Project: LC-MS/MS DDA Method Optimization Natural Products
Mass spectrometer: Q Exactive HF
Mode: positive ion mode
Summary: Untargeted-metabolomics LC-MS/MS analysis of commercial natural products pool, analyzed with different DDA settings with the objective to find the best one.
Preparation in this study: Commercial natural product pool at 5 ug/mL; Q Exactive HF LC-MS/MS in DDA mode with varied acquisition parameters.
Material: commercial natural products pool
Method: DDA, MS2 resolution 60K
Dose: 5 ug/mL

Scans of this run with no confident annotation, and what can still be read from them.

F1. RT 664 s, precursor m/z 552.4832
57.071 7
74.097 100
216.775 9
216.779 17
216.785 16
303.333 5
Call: Ion formula probably C30H66NO7+. This spectrum alone may not be enough to confirm it.
Peak formulas, by exact mass: 57.071 = C4H9+

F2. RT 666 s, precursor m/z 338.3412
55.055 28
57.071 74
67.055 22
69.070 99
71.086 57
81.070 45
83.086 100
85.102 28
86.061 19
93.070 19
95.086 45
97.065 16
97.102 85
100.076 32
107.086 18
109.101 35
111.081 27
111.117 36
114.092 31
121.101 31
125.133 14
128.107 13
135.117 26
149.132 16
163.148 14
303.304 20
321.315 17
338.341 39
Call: Likely formula C22H43NO ([M+H]+, ion C22H44NO+). Likely class: Fatty Acyls.
Peak formulas, by exact mass: 55.055 = C4H7+; 57.071 = C4H9+; 67.055 = C5H7+; 69.070 = C5H9+; 71.086 = C5H11+; 81.070 = C6H9+; 83.086 = C6H11+; 85.102 = C6H13+; 86.061 = C4H8NO+; 93.070 = C7H9+; 95.086 = C7H11+; 97.065 = C6H9O+; 97.102 = C7H13+; 100.076 = C5H10NO+; 107.086 = C8H11+; 109.101 = C8H13+; 111.081 = C7H11O+; 111.117 = C8H15+; 114.092 = C6H12NO+; 121.101 = C9H13+; 125.133 = C9H17+; 128.107 = C7H14NO+; 135.117 = C10H15+; 149.132 = C11H17+; 163.148 = C12H19+; 303.304 = C22H39+; 321.315 = C22H41O+; 338.341 = precursor

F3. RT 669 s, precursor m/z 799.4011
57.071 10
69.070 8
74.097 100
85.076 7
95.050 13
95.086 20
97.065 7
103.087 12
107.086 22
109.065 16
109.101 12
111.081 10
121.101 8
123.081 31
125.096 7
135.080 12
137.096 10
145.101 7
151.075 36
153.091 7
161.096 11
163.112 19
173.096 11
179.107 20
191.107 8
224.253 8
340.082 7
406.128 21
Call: Ion formula probably C42H59N2O13+.
Peak formulas, by exact mass: 57.071 = C4H9+; 69.070 = C5H9+; 74.097 = C4H12N+; 85.076 = C4H9N2+; 95.050 = C6H7O+; 95.086 = C7H11+; 97.065 = C6H9O+; 103.087 = C4H11N2O+; 107.086 = C8H11+; 109.065 = C7H9O+; 109.101 = C8H13+; 111.081 = C7H11O+; 121.101 = C9H13+; 123.081 = C8H11O+; 125.096 = C8H13O+; 135.080 = C9H11O+; 137.096 = C9H13O+; 145.101 = C11H13+; 151.075 = C9H11O2+; 153.091 = C9H13O2+; 161.096 = C11H13O+; 163.112 = C11H15O+; 173.096 = C12H13O+; 179.107 = C11H15O2+; 191.107 = C12H15O2+; 340.082 = C18H14NO6+; 406.128 = C23H20NO6+

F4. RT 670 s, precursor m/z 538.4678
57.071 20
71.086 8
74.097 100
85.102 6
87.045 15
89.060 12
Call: Ion formula probably C29H64NO7+.
Peak formulas, by exact mass: 57.071 = C4H9+; 71.086 = C5H11+; 85.102 = C6H13+; 87.045 = C4H7O2+

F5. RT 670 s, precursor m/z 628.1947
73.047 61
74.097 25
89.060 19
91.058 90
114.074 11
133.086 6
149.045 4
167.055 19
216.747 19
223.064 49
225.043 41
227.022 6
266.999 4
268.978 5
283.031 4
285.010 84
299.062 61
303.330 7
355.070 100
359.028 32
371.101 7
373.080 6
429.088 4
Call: Reads as siloxane background ion.

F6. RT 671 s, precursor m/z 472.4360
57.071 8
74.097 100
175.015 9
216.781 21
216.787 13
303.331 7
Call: Ion formula probably C28H58NO4+. A better scan would help confirm this.
Peak formulas, by exact mass: 57.071 = C4H9+; 74.097 = C4H12N+

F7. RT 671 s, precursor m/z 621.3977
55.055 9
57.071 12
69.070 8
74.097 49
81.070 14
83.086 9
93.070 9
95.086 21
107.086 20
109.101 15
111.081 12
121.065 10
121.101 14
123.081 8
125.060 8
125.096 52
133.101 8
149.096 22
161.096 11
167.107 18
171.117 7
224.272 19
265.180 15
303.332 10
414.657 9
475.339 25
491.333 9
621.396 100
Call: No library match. No formula scored well. Low-mass fragments fit 171.117 C13H15+, 161.096 C11H13O+, 149.096 C10H13O+, 133.101 C10H13+, 125.096 C8H13O+, 125.060 C7H9O2+, 123.081 C8H11O+, 121.101 C9H13+, 121.065 C8H9O+, 111.081 C7H11O+, 109.101 C8H13+, 107.086 C8H11+, 95.086 C7H11+, 93.070 C7H9+, 83.086 C6H11+, 81.070 C6H9+, 74.097 C4H12N+.

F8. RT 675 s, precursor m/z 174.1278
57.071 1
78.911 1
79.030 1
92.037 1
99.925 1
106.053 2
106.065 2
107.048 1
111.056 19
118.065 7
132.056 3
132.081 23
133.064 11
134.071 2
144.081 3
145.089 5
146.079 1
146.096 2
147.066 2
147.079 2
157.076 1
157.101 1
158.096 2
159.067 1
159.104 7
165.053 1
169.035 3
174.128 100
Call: [M+H]+ of C12H15N, probably 2,2,4-Trimethyl-1,2-dihydroquinoline, CC1=CC(C)(C)Nc2ccccc21. Likely class: Quinolines and derivatives.
Peak formulas, by exact mass: 57.071 = C4H9+; 106.065 = C7H8N+; 118.065 = C8H8N+; 132.081 = C9H10N+; 144.081 = C10H10N+; 145.089 = C10H11N+•; 146.096 = C10H12N+; 157.101 = C12H13+; 158.096 = C11H12N+; 159.104 = C11H13N+•; 174.128 = precursor
Structure candidates for C12H15N [M+H]+, most likely first: 2,2,4-Trimethyl-1,2-dihydroquinoline, CC1=CC(C)(C)Nc2ccccc21: 82%; none of these: 18%

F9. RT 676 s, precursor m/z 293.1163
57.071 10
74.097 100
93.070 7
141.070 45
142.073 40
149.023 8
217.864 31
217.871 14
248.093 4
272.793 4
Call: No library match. No formula scored well. Low-mass fragments fit 141.070 C11H9+, 93.070 C7H9+.

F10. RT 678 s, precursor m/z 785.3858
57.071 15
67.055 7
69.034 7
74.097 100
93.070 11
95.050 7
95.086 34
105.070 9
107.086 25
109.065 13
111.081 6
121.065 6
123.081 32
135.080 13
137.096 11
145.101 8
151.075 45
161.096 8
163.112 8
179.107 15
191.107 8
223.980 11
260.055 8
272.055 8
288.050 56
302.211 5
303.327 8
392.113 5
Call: Ion formula probably C41H57N2O13+.
Peak formulas, by exact mass: 57.071 = C4H9+; 67.055 = C5H7+; 69.034 = C4H5O+; 74.097 = C4H12N+; 93.070 = C7H9+; 95.050 = C6H7O+; 95.086 = C7H11+; 105.070 = C8H9+; 107.086 = C8H11+; 109.065 = C7H9O+; 111.081 = C7H11O+; 121.065 = C8H9O+; 123.081 = C8H11O+; 135.080 = C9H11O+; 137.096 = C9H13O+; 145.101 = C11H13+; 151.075 = C9H11O2+; 161.096 = C11H13O+; 163.112 = C11H15O+; 179.107 = C11H15O2+; 191.107 = C12H15O2+; 223.980 = C5H4O10+•; 260.055 = C13H10NO5+; 272.055 = C14H10NO5+; 288.050 = C14H10NO6+; 302.211 = C19H28NO2+; 392.113 = C22H18NO6+

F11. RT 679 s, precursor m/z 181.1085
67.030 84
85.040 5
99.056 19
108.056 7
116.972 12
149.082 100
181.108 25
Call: Ion formula probably C8H13N4O+.
Peak formulas, by exact mass: 67.030 = C3H3N2+; 85.040 = C3H5N2O+; 99.056 = C4H7N2O+; 108.056 = C5H6N3+; 149.082 = C7H9N4+; 181.108 = precursor

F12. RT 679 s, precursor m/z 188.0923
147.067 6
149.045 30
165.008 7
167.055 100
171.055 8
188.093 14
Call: Reads as siloxane background ion.

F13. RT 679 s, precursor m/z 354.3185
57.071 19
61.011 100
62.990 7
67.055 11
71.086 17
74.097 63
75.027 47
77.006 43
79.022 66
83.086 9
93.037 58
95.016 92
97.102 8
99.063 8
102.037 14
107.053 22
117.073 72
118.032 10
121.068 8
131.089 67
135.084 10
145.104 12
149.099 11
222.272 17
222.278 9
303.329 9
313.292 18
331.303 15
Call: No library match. No formula scored well. Low-mass fragments fit 97.102 C7H13+, 83.086 C6H11+.

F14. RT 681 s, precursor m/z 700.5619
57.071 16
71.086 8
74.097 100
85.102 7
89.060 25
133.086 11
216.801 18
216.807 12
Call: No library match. No formula scored well. Low-mass fragments fit 133.086 C6H13O3+, 89.060 C4H9O2+, 85.102 C6H13+.

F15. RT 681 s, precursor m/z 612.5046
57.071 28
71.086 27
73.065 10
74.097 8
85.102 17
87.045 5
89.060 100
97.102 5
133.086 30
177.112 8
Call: [M+NH4]+ of C32H66O9; a weak lead is CCCCCCCCCCCCOCCOCCOCCOCCOCCOCCOCCOCCOCCCC or something close to it. Likely class: Organooxygen compounds.
Peak formulas, by exact mass: 57.071 = C4H9+; 71.086 = C5H11+; 73.065 = C4H9O+; 85.102 = C6H13+; 87.045 = C4H7O2+; 97.102 = C7H13+
Structure candidates for C32H66O9 [M+NH4]+, most likely first: CCCCCCCCCCCCOCCOCCOCCOCCOCCOCCOCCOCCOCCCC: 65%; CCCCCCCCCCCCCCCCOCCOCCOCCOCCOCCOCCOCCOCCO: 4%; none of these: 31%

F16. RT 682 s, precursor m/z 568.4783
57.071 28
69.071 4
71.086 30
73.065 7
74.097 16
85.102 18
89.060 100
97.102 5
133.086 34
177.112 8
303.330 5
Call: [M+NH4]+ of C30H62O8; a weak lead is CCCCCCCCCCCCCCCCOCCOCCOCCOCCOCCOCCOCCO or something close to it. Likely class: Organooxygen compounds.
Peak formulas, by exact mass: 57.071 = C4H9+; 69.071 = C5H9+; 71.086 = C5H11+; 73.065 = C4H9O+; 85.102 = C6H13+; 97.102 = C7H13+
Structure candidates for C30H62O8 [M+NH4]+, most likely first: CCCCCCCCCCCCCCCCOCCOCCOCCOCCOCCOCCOCCO: 66%; none of these: 34%

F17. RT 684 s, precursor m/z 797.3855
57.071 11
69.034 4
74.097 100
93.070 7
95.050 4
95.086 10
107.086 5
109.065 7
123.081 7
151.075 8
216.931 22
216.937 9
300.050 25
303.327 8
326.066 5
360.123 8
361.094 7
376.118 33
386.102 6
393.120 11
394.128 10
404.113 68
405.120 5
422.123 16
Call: Ion formula probably C42H57N2O13+. A better scan would help confirm this.
Peak formulas, by exact mass: 57.071 = C4H9+; 69.034 = C4H5O+; 74.097 = C4H12N+; 93.070 = C7H9+; 95.050 = C6H7O+; 95.086 = C7H11+; 107.086 = C8H11+; 109.065 = C7H9O+; 123.081 = C8H11O+; 151.075 = C9H11O2+; 300.050 = C15H10NO6+; 326.066 = C17H12NO6+; 360.123 = C22H18NO4+; 376.118 = C22H18NO5+; 386.102 = C23H16NO5+; 393.120 = C22H19NO6+•; 394.128 = C22H20NO6+; 404.113 = C23H18NO6+; 422.123 = C23H20NO7+

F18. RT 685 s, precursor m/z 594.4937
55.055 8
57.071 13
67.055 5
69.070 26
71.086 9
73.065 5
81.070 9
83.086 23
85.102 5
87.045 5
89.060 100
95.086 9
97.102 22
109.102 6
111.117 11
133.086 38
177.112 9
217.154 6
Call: [M+NH4]+ of C32H64O8; a weak lead is CCCCCCCCC=CCCCCCCCCOCCOCCOCCOCCOCCOCCOCCO or something close to it. Likely class: Organooxygen compounds.
Peak formulas, by exact mass: 55.055 = C4H7+; 57.071 = C4H9+; 67.055 = C5H7+; 69.070 = C5H9+; 71.086 = C5H11+; 73.065 = C4H9O+; 81.070 = C6H9+; 83.086 = C6H11+; 85.102 = C6H13+; 87.045 = C4H7O2+; 95.086 = C7H11+; 97.102 = C7H13+; 109.102 = C8H13+; 111.117 = C8H15+
Structure candidates for C32H64O8 [M+NH4]+, most likely first: CCCCCCCCC=CCCCCCCCCOCCOCCOCCOCCOCCOCCOCCO: 61%; none of these: 39%

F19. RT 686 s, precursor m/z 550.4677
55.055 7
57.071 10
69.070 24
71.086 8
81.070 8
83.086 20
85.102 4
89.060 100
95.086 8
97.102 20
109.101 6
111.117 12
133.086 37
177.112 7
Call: [M+NH4]+ of C30H60O7; a weak lead is CCCCCCCCC=CCCCCCCCCOCCOCCOCCOCCOCCOCCO or something close to it. Likely class: Organooxygen compounds.
Peak formulas, by exact mass: 55.055 = C4H7+; 57.071 = C4H9+; 69.070 = C5H9+; 71.086 = C5H11+; 81.070 = C6H9+; 83.086 = C6H11+; 85.102 = C6H13+; 95.086 = C7H11+; 97.102 = C7H13+; 109.101 = C8H13+; 111.117 = C8H15+
Structure candidates for C30H60O7 [M+NH4]+, most likely first: CCCCCCCCC=CCCCCCCCCOCCOCCOCCOCCOCCOCCO: 63%; none of these: 37%
